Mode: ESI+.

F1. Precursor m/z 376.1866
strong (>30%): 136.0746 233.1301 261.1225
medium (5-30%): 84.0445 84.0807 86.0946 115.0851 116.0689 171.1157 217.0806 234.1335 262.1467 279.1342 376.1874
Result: Best ion formula, uncertain: C19H26N3O5+. Observed at 1.1 min.

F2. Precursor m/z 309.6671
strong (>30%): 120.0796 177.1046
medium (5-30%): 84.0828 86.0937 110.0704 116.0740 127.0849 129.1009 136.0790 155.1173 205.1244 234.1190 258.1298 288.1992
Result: No formula scored well. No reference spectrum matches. Observed at 1.1 min.

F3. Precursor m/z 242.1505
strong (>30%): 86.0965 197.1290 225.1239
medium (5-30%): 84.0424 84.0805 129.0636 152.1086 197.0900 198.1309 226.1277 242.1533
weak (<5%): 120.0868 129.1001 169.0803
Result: Ion formula C11H20N3O3+; adduct and structure open. A better scan would help confirm this. Observed at 1.1 min.

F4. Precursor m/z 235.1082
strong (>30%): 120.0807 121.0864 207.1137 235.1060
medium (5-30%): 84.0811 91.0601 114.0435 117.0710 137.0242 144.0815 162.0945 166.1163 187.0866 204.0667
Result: Ion formula C12H15N2O3+; adduct and structure open. A better scan would help confirm this. Observed at 1.1 min.

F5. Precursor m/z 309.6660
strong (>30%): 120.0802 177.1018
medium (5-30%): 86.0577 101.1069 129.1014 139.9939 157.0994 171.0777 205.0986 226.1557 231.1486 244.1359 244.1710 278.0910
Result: Small ions: 101.1069 C5H13N2+. No formula scored well. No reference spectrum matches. Observed at 1.1 min.

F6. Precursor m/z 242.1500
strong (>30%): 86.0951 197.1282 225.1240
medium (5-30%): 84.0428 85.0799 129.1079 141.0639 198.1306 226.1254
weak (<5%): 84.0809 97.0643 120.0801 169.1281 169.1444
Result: Ion formula C11H20N3O3+; adduct and structure open. A better scan would help confirm this. Observed at 1.1 min.

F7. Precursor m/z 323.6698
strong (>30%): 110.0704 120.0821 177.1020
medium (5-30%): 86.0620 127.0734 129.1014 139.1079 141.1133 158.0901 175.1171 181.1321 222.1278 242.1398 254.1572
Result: Small ions: 110.0704 C5H8N3+. Possible markers: 110.0704 (histidine immonium). No formula scored well. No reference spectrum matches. Observed at 1.1 min.

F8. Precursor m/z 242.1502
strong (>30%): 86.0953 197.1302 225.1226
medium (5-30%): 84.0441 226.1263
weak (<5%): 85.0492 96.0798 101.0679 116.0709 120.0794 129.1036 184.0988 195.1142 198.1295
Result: C11H20N3O3+; most likely C11H19N3O3 as [M+H]+. No structure assigned. A better scan would help confirm this. Observed at 1.1 min.
Peak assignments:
m/z 84.0441 C4H6NO+
m/z 86.0953 C5H12N+
m/z 116.0709 C5H10NO2+
m/z 225.1226 C11H17N2O3+ (NH3 lost)

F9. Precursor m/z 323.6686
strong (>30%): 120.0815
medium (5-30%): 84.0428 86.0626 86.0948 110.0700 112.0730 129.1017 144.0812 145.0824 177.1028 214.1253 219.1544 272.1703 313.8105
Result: No formula scored well. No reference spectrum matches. Observed at 1.1 min.

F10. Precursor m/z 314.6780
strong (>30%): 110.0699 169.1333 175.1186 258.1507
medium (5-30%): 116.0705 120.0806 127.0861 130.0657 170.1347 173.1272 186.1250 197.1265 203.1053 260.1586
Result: No formula scored well. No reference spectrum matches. Observed at 1.1 min.

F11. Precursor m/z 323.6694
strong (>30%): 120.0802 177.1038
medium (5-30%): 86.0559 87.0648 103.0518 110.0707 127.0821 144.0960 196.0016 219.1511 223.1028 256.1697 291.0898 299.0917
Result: Small ions: 110.0707 C5H8N3+. No formula scored well. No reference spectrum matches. Observed at 1.2 min.

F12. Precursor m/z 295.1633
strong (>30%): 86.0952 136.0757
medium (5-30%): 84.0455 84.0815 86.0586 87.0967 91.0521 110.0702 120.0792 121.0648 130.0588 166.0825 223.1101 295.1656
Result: Small ions: 136.0757 C8H10NO+, 121.0648 C8H9O+. Possible markers: 136.0757 (tyrosine immonium). No formula scored well. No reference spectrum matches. Observed at 1.2 min.

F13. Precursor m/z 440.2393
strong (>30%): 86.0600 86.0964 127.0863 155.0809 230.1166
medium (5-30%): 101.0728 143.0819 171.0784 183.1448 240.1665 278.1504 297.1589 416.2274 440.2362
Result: Small ions: 155.0809 C7H11N2O2+, 127.0863 C6H11N2O+, 86.0964 C5H12N+, 86.0600 C4H8NO+. Possible markers: 86.0964 (leucine or isoleucine immonium). No formula scored well. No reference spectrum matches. Observed at 1.2 min.

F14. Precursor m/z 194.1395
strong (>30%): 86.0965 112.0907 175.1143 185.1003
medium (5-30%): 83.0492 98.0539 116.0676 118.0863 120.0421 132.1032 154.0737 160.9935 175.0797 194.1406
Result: Best ion formula, uncertain: C8H20NO4+. A better scan would help confirm this. Much of the strong signal is not assigned to this ion. Observed at 1.2 min.

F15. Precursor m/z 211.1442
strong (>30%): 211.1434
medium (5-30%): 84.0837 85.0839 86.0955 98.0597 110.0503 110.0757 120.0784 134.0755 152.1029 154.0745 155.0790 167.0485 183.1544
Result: C11H19N2O2+; most likely C11H18N2O2 as [M+H]+. No structure assigned. Observed at 1.2 min.

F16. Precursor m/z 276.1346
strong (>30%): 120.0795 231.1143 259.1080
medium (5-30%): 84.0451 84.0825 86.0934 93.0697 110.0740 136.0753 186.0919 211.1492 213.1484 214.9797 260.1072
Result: C14H18N3O3+; most likely C14H17N3O3 as [M+H]+. No structure assigned. A better scan would help confirm this. Observed at 1.2 min.
Peak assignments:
m/z 84.0451 C4H6NO+
m/z 93.0697 C7H9+
m/z 136.0753 C8H10NO+
m/z 259.1080 C14H15N2O3+ (NH3 lost)

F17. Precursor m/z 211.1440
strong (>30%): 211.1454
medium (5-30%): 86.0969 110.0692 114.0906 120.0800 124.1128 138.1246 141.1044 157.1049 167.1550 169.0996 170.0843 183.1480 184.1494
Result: Mass differences fit CO to 183.1480. Small ions: 114.0906 C6H12NO+. No formula scored well. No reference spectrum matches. Observed at 1.2 min.

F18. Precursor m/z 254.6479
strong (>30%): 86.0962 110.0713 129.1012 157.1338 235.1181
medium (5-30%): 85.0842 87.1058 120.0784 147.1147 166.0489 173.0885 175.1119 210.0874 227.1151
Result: No formula scored well. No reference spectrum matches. Observed at 1.2 min.

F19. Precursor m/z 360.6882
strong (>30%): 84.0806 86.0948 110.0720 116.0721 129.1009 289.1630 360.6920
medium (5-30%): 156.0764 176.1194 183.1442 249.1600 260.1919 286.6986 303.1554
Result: Small ions: 156.0764 C6H10N3O2+, 84.0806 C5H10N+. Possible markers: 84.0806 (lysine or pipecolate immonium). No formula scored well. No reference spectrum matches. Observed at 1.2 min.

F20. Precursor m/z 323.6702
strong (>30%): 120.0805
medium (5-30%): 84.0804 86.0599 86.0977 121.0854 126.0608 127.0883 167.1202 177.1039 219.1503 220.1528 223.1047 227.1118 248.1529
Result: Small ions: 86.0599 C4H8NO+, 84.0804 C5H10N+. Possible markers: 84.0804 (lysine or pipecolate immonium). No formula scored well. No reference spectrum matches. Observed at 1.2 min.

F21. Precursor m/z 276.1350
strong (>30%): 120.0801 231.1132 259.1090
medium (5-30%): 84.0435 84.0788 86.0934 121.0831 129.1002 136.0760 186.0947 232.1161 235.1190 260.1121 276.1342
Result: Ion formula C14H18N3O3+; adduct and structure open. A better scan would help confirm this. Observed at 1.2 min.

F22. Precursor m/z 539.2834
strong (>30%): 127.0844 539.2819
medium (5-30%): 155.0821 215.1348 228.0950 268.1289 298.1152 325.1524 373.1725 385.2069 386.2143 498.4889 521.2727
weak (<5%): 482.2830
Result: C24H39N6O8+; most likely C24H38N6O8 as [M+H]+. No structure assigned. Likely class: Polypeptides. A better scan would help confirm this. Observed at 1.2 min.
Ranked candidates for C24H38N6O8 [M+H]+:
CC(C)C(NC(=O)C1CCCN1C(=O)CNC(=O)C1CC(O)CN1C(=O)C1CCCN1C(=O)CN)C(=O)O (in silico), p=16%
other, p=84%
Peak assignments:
m/z 268.1289 C12H18N3O4+
m/z 298.1152 C13H18N2O6+•
m/z 385.2069 C17H29N4O6+
m/z 386.2143 C17H30N4O6+•
m/z 482.2830 C22H38N6O6+•
m/z 539.2819 C24H39N6O8+ precursor

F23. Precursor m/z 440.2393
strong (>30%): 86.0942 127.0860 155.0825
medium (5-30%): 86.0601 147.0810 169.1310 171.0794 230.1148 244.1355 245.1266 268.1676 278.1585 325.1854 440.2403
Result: Small ions: 127.0860 C6H11N2O+, 86.0601 C4H8NO+. No formula scored well. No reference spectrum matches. Observed at 1.2 min.

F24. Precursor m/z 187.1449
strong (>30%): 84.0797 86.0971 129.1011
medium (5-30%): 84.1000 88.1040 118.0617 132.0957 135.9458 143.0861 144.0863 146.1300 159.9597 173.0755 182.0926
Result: Best ion formula, uncertain: C9H19N2O2+. A better scan would help confirm this. Observed at 1.2 min.
Peak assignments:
m/z 84.0797 C5H10N+
m/z 86.0971 C5H12N+
m/z 129.1011 C6H13N2O+ (C3H6O lost)

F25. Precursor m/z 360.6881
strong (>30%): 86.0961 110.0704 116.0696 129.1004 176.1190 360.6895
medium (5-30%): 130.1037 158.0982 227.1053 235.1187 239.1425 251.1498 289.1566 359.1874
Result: Small ions: 110.0704 C5H8N3+, 86.0961 C5H12N+. Possible markers: 110.0704 (histidine immonium), 86.0961 (leucine or isoleucine immonium). No formula scored well. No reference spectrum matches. Observed at 1.2 min.

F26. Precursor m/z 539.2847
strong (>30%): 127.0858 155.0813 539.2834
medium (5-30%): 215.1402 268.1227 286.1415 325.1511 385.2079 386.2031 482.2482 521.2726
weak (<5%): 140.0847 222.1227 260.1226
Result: C24H39N6O8+; most likely C24H38N6O8 as [M+H]+. No structure assigned. Likely class: Polypeptides. A better scan would help confirm this. Observed at 1.2 min.
Ranked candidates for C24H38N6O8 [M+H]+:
CC(C)C(NC(=O)C1CCCN1C(=O)CNC(=O)C1CC(O)CN1C(=O)C1CCCN1C(=O)CN)C(=O)O (in silico), p=16%
other, p=84%
Peak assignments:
m/z 127.0858 C6H11N2O+
m/z 155.0813 C7H11N2O2+
m/z 215.1402 C13H17N3+•
m/z 222.1227 C11H16N3O2+
m/z 260.1226 C10H18N3O5+
m/z 325.1511 C16H23NO6+•
m/z 385.2079 C17H29N4O6+
m/z 386.2031 C16H28N5O6+
m/z 482.2482 C23H36N3O8+ (CH3N3 lost)
m/z 539.2834 C24H39N6O8+ precursor

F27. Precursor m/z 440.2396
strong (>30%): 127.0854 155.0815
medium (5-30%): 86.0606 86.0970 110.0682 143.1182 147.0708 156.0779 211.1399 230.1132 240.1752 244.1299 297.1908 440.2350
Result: Small ions: 155.0815 C7H11N2O2+. No formula scored well. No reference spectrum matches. Observed at 1.2 min.

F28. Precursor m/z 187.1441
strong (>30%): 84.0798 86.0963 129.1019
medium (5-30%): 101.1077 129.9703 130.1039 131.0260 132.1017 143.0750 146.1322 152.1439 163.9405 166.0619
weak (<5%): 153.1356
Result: C9H19N2O2+; most likely C9H18N2O2 as [M+H]+. No structure assigned. A better scan would help confirm this. Observed at 1.2 min.
Peak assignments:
m/z 84.0798 C5H10N+
m/z 86.0963 C5H12N+
m/z 101.1077 C5H13N2+ (C4H6O2 lost)
m/z 129.1019 C6H13N2O+ (C3H6O lost)
m/z 132.1017 C6H14NO2+ (C3H5N lost)

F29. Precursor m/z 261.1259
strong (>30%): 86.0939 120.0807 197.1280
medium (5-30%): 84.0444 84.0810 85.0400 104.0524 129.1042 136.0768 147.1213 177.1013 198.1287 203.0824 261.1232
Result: C11H21N2O3S+; most likely C11H20N2O3S as [M+H]+. No structure assigned. A better scan would help confirm this. Observed at 1.2 min.
Peak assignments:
m/z 84.0444 C4H6NO+
m/z 84.0810 C5H10N+
m/z 85.0400 C3H5N2O+
m/z 104.0524 C4H10NS+
m/z 177.1013 C10H13N2O+ (CH8O2S lost)
m/z 197.1280 C10H17N2O2+ (CH4OS lost)
m/z 261.1232 C11H21N2O3S+ precursor

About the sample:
Source given for the study: Homo sapiens
Acquired on: maXis
Extract: SPE, 100% methanol elution
Material: culture supernatant
Method: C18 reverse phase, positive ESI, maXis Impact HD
Medium: brain heart infusion broth
Setting: anaerobic
Strain: Fusobacterium sp. 2 1 31
Title: HMP cultures full set
Keywords: bacteria, cultures, gut
Repository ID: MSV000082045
